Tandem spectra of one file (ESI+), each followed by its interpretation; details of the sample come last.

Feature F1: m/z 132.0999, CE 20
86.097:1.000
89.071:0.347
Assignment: Ion C6H14NO2+, likely [M+H]+ of C6H13NO2; structure open. Likely class: Carboxylic acids and derivatives. Estimated probability 0.99. Retention 33.3 min.
Peaks:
- 86.097: C5H12N+
Chance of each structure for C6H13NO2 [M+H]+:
- 13% Leucine, CC(C)CC(N)C(=O)O
- 7% Isoleucine, CCC(C)C(N)C(=O)O
- 80% other

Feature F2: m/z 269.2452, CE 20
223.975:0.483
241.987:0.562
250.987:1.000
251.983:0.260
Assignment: Likely inorganic or metal-containing ion. Estimated probability 0.80. Retention 34.3 min.

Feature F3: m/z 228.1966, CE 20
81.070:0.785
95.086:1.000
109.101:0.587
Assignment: Best ion formula, uncertain: C13H26NO2+. Estimated probability 0.90. Retention 31.8 min.
Peaks:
- 109.101: C8H13+
- 95.086: C7H11+
- 81.070: C6H9+

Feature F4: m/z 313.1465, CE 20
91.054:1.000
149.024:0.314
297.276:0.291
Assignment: Likely Benzyl butyl phthalate, CCCCOC(=O)c1ccccc1C(=O)OCc1ccccc1 or a close isomer (C19H20O4, [M+H]+). Likely class: Benzene and substituted derivatives. This scan alone may not settle the call. Estimated probability 0.83. Retention 31.9 min.
Peaks:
- 149.024: C8H5O3+
- 91.054: C7H7+
Chance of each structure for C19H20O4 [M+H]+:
- 83% Benzyl butyl phthalate, CCCCOC(=O)c1ccccc1C(=O)OCc1ccccc1
- 17% other

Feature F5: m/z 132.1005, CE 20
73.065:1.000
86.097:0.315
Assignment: Ion C6H14NO2+, likely [M+H]+ of C6H13NO2; structure open. Estimated probability 0.76. Retention 29.9 min.
Peaks:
- 86.097: C5H12N+
- 73.065: C4H9O+

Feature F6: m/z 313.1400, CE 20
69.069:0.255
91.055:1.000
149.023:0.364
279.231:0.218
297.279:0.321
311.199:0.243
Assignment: [M+H]+ of C19H20O4; a weak lead is Benzyl butyl phthalate, CCCCOC(=O)c1ccccc1C(=O)OCc1ccccc1 or something close to it. This scan alone may not settle the call. Estimated probability 0.62. Retention 33.7 min.
Peaks:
- 149.023: C8H5O3+
- 91.055: C7H7+
- 69.069: C5H9+
Chance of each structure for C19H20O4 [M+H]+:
- 62% Benzyl butyl phthalate, CCCCOC(=O)c1ccccc1C(=O)OCc1ccccc1
- 38% other

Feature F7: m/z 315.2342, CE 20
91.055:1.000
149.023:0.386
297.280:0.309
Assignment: Best ion formula, uncertain: C21H31O2+. Estimated probability 0.81. Retention 32.6 min.
Peaks:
- 91.055: C7H7+

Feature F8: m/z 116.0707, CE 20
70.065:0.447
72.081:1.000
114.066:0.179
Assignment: Ion C5H10NO2+, likely [M+H]+ of C5H9NO2; structure open. Estimated probability 0.91. Retention 33.5 min.
Peaks:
- 72.081: C4H10N+
- 70.065: C4H8N+
Chance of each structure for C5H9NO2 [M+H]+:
- 33% Proline, O=C(O)C1CCCN1
- 4% Allylglycine, C=CCC(N)C(=O)O
- 63% other

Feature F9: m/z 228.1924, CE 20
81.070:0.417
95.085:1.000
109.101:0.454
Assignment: Ion formula C13H26NO2+; adduct and structure open. Estimated probability 1.00. Retention 30.3 min.
Peaks:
- 109.101: C8H13+
- 95.085: C7H11+
- 81.070: C6H9+

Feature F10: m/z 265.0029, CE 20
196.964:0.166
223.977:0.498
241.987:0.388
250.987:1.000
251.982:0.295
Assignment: Likely inorganic or metal-containing ion. Estimated probability 0.80. Retention 31.3 min.

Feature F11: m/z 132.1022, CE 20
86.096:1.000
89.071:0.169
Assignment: Ion C6H14NO2+, likely [M+H]+ of C6H13NO2; structure open. Likely class: Carboxylic acids and derivatives. Estimated probability 0.99. Retention 34.2 min.
Peaks:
- 86.096: C5H12N+
Chance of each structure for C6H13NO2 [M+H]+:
- 14% Leucine, CC(C)CC(N)C(=O)O
- 8% Isoleucine, CCC(C)C(N)C(=O)O
- 78% other

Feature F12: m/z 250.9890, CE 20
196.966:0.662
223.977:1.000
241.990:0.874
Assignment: Likely inorganic or metal-containing ion. Estimated probability 0.80. Retention 29.2 min.

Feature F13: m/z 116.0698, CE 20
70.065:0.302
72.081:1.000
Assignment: Ion C5H10NO2+, likely [M+H]+ of C5H9NO2; structure open. Estimated probability 0.95. Retention 30.7 min.
Peaks:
- 72.081: C4H10N+
- 70.065: C4H8N+
Chance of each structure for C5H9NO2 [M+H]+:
- 14% Proline, O=C(O)C1CCCN1
- 5% 3,5-dimethyl-1,3-oxazolidin-2-one, CC1CN(C)C(=O)O1
- 81% other

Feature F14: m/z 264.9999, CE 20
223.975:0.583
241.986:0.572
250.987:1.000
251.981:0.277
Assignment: Likely inorganic or metal-containing ion. Estimated probability 0.80. Retention 32.7 min.

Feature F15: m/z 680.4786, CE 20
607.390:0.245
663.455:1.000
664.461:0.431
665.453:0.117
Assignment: Best ion formula, uncertain: C42H67NO4P+. This spectrum alone may not be enough to confirm it. Estimated probability 0.59. Retention 31.0 min.
Peaks:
- 663.455: C42H64O4P+
- 607.390: C38H56O4P+
Chance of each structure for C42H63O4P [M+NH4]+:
- 34% Tris(2,4-di-tert-butylphenyl)phosphate, CC(C)(C)c1ccc(OP(=O)(Oc2ccc(C(C)(C)C)cc2C(C)(C)C)Oc2ccc(C(C)(C)C)cc2C(C)(C)C)c(C(C)(C)C)c1
- 66% other

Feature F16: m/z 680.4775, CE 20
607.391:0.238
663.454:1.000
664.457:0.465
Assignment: Best ion formula, uncertain: C42H67NO4P+. This spectrum alone may not be enough to confirm it. Estimated probability 0.60. Retention 31.2 min.
Peaks:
- 663.454: C42H64O4P+
- 607.391: C38H56O4P+

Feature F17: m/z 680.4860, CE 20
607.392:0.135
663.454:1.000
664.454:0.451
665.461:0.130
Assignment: Best ion formula, uncertain: C42H67NO4P+. Estimated probability 0.67. Retention 30.4 min.
Peaks:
- 664.454: C41H63NO4P+
- 663.454: C42H64O4P+
- 607.392: C38H56O4P+

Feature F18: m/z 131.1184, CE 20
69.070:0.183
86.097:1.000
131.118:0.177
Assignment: Ion C6H15N2O+, likely [M+H]+ of C6H14N2O; structure open. Likely class: Carboxylic acids and derivatives. Estimated probability 0.99. Retention 34.7 min.
Peaks:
- 131.118: precursor
- 86.097: C5H12N+
- 69.070: C5H9+
Chance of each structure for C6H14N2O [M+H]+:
- 25% isoleucinamide, CCC(C)C(N)C(N)=O
- 11% CC(C)CC(N)C(N)=O
- 64% other

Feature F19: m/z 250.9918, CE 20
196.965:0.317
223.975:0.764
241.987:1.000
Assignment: Likely inorganic or metal-containing ion. This scan alone may not settle the call. Estimated probability 0.76. Retention 29.8 min.

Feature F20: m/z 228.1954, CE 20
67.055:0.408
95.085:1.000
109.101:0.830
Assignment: Ion formula C13H26NO2+; adduct and structure open. Estimated probability 0.99. Retention 33.5 min.
Peaks:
- 109.101: C8H13+
- 95.085: C7H11+
- 67.055: C5H7+
Chance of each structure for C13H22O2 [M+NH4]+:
- 6% Hydroxymethylpentylcyclohexenecarboxaldehyde, CC(C)(O)CCCC1=CCC(C=O)CC1
- 4% 2-(6,6-dimethyl-2-bicyclo[3.1.1]heptanyl)ethyl acetate, CC(=O)OCCC1CCC2CC1C2(C)C
- 90% other

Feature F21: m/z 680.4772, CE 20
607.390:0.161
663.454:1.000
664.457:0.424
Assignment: Best ion formula, uncertain: C42H67NO4P+. This spectrum alone may not be enough to confirm it. Estimated probability 0.50. Retention 30.1 min.
Peaks:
- 663.454: C42H64O4P+
- 607.390: C38H56O4P+
Chance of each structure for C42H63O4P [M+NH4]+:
- 29% Tris(2,4-di-tert-butylphenyl)phosphate, CC(C)(C)c1ccc(OP(=O)(Oc2ccc(C(C)(C)C)cc2C(C)(C)C)Oc2ccc(C(C)(C)C)cc2C(C)(C)C)c(C(C)(C)C)c1
- 71% other

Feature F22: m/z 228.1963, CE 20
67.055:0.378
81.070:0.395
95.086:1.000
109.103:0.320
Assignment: Ion formula C13H26NO2+; adduct and structure open. This scan alone may not settle the call. Estimated probability 0.98. Retention 30.6 min.
Peaks:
- 109.103: C8H13+
- 95.086: C7H11+
- 81.070: C6H9+
- 67.055: C5H7+

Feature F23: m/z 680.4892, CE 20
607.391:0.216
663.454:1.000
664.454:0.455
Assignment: Best ion formula, uncertain: C42H67NO4P+. Estimated probability 0.67. Retention 29.5 min.
Peaks:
- 663.454: C42H64O4P+
- 607.391: C38H56O4P+

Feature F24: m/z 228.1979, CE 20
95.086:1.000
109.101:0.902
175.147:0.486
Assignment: Ion formula C13H26NO2+; adduct and structure open. Estimated probability 1.00. Retention 34.0 min.
Peaks:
- 175.147: C13H19+
- 109.101: C8H13+
- 95.086: C7H11+

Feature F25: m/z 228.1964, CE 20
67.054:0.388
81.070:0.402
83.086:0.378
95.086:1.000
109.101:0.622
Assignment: Ion formula C13H26NO2+; adduct and structure open. This scan alone may not settle the call. Estimated probability 0.98. Retention 29.1 min.
Peaks:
- 109.101: C8H13+
- 95.086: C7H11+
- 83.086: C6H11+
- 81.070: C6H9+
- 67.054: C5H7+

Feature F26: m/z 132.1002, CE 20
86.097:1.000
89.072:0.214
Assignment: Ion C6H14NO2+, likely [M+H]+ of C6H13NO2; structure open. Likely class: Carboxylic acids and derivatives. Estimated probability 0.99. Retention 33.4 min.
Peaks:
- 86.097: C5H12N+
Chance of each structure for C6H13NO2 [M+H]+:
- 13% Leucine, CC(C)CC(N)C(=O)O
- 7% Isoleucine, CCC(C)C(N)C(=O)O
- 80% other

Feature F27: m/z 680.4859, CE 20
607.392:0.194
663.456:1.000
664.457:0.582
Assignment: Best ion formula, uncertain: C42H67NO4P+. Estimated probability 0.67. Retention 30.6 min.
Peaks:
- 664.457: C41H63NO4P+
- 663.456: C42H64O4P+
- 607.392: C38H56O4P+

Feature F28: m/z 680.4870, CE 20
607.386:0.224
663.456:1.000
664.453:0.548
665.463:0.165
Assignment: Best ion formula, uncertain: C42H67NO4P+. Estimated probability 0.67. Retention 29.5 min.
Peaks:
- 664.453: C41H63NO4P+
- 663.456: C42H64O4P+
- 607.386: C38H56O4P+

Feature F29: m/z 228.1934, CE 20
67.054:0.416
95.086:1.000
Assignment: Ion formula C13H26NO2+; adduct and structure open. Estimated probability 1.00. Retention 29.0 min.
Peaks:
- 95.086: C7H11+
- 67.054: C5H7+

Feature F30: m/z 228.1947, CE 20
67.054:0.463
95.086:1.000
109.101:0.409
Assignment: Ion formula C13H26NO2+; adduct and structure open. Estimated probability 0.98. Retention 32.2 min.
Peaks:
- 109.101: C8H13+
- 95.086: C7H11+
- 67.054: C5H7+

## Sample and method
Organism or sample type: Homo sapiens
Instrument: Bruker Impact II QqTOF
Method: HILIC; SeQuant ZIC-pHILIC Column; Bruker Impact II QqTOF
Clinical group: compensated NAFLD-related cirrhosis
Material: serum
Sample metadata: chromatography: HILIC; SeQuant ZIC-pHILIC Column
Data set: Cirrhosis-related metabolomics study
